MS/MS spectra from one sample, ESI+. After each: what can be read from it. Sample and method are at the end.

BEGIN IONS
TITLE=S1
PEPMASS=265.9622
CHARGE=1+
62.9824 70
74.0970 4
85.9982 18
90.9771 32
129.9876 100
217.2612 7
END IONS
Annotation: Reads as inorganic or metal-containing ion. RT = 676 s

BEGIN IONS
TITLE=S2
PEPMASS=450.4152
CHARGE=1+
57.0705 9 C4H9+
74.0970 100
75.1003 4
89.0602 32
133.0859 16
239.1492 6
END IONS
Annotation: Tentative composition C25H56NO5+. RT = 676 s

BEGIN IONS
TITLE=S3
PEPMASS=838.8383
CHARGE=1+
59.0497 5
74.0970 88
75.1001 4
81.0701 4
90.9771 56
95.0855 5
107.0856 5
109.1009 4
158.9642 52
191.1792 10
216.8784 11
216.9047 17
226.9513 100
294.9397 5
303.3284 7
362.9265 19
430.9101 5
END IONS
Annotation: By mass alone: 107.0856 C8H11+, 95.0855 C7H11+. RT = 678 s

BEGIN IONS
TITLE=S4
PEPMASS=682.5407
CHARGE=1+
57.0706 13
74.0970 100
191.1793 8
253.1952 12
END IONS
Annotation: Tentative formulas, best first: C43H72NO5+ 0.75. Assuming C43H72NO5+: assigned ions: 253.1952 C19H25+, 191.1793 C14H23+, 57.0706 C4H9+. RT = 678 s

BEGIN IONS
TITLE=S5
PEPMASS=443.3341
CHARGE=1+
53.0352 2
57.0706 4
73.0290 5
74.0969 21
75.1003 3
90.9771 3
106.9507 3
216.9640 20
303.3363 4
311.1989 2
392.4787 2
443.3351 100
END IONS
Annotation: Ion formula C23H48NaO6+; adduct and structure open. This ion alone may not settle the call. RT = 676 s

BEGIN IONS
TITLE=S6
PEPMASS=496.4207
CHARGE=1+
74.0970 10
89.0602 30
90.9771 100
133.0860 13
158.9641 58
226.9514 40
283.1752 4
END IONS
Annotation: Tentative composition C26H58NO7+. Much of the strong signal is not assigned to this ion. RT = 680 s

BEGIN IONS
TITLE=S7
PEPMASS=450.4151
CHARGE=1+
57.0706 12 C4H9+
74.0970 100
75.1003 4
89.0601 34
133.0859 17
239.1495 9
END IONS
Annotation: Tentative composition C25H56NO5+. RT = 682 s

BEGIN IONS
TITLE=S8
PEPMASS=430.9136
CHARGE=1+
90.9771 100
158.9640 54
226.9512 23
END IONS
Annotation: Reads as salt cluster ion (C6H6O12Na7+). RT = 681 s

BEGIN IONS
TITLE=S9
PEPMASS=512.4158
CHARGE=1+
57.0705 6 C4H9+
74.0970 18
87.0446 5 C4H7O2+
89.0602 100 C4H9O2+
90.0634 4
90.9768 5
133.0861 53
177.1124 11 C8H17O4+
217.9038 13
256.2626 7
283.2620 5
303.3371 4
END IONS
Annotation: [M+NH4]+ of C26H54O8; a weak lead is Dodecylheptaglycol, CCCCCCCCCCCCOCCOCCOCCOCCOCCOCCOCCO or something close to it. Class: Organooxygen compounds. RT = 677 s.
Ranked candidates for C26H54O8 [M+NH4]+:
Dodecylheptaglycol, CCCCCCCCCCCCOCCOCCOCCOCCOCCOCCOCCO (0.58)
not listed (0.42)

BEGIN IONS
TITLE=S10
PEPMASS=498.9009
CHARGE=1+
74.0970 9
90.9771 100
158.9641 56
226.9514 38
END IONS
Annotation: Reads as salt cluster ion (C7H3O10F6Na6+). RT = 681 s

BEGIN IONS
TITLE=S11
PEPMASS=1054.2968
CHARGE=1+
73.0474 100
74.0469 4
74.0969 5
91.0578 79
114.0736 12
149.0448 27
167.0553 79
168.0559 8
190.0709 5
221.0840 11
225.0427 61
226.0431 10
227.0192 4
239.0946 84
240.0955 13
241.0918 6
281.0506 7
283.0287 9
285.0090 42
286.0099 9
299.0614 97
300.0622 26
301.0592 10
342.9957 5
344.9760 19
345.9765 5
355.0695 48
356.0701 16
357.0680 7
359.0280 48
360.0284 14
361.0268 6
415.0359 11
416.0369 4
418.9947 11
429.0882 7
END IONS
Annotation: Reads as siloxane background ion. RT = 680 s

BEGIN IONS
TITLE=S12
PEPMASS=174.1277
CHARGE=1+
73.0288 5
102.0914 3
105.0704 1 C8H9+ (loss of C4H7N)
106.0656 2 C7H8N+ (loss of C5H8)
118.0651 10 C8H8N+ (loss of C4H8)
120.0812 2 C8H10N+ (loss of C4H6)
124.8375 1
131.0715 1
132.0809 28 C9H10N+ (loss of C3H6)
133.0845 2
142.8955 1
144.0805 4 C10H10N+ (loss of C2H6)
145.0889 7 C10H11N+•
148.0966 3
158.0823 1
158.0954 3
159.1045 5 C11H13N+•
174.1277 100 precursor
END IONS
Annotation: Likely 2,2,4-Trimethyl-1,2-dihydroquinoline, CC1=CC(C)(C)Nc2ccccc21 (C12H15N, [M+H]+). Class: Quinolines and derivatives. RT = 678 s.
Ranked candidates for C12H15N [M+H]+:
2,2,4-Trimethyl-1,2-dihydroquinoline, CC1=CC(C)(C)Nc2ccccc21 (0.74)
not listed (0.26)

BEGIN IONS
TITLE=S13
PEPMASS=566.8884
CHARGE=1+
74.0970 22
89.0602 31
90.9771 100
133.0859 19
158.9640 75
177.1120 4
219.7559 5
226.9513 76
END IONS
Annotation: Reads as inorganic or metal-containing ion. RT = 681 s

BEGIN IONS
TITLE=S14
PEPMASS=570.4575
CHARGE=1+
74.0970 17
87.0445 4 C4H7O2+
89.0602 100 C4H9O2+
133.0861 47
177.1127 11 C8H17O4+
303.3222 5
END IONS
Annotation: Likely formula C29H60O9 ([M+NH4]+, ion C29H64NO9+). Class: Organooxygen compounds. RT = 676 s.
Ranked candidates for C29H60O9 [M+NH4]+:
CCCCCCCCCCCCCOCCOCCOCCOCCOCCOCCOCCOCCO (0.19)
not listed (0.81)

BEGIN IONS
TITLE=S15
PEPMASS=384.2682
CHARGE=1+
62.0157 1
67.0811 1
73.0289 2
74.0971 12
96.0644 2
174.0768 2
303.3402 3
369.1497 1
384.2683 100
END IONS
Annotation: By mass alone: 174.0768 C7H12NO4+, 73.0289 C3H5O2+. RT = 679 s

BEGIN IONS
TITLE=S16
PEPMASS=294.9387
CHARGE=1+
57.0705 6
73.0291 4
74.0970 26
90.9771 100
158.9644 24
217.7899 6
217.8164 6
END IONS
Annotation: Reads as inorganic or metal-containing ion. RT = 682 s

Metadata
Source given for the study: environmental samples
Acquired on: Q Exactive HF
Study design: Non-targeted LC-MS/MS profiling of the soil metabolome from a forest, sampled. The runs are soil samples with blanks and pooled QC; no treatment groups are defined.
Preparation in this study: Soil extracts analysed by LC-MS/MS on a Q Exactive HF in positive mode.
Method: positive mode LC-MS/MS, Q Exactive HF
Material: forest soil
Setting: forest
Title: Tuebingen Forest Soil Meta-Metabolome
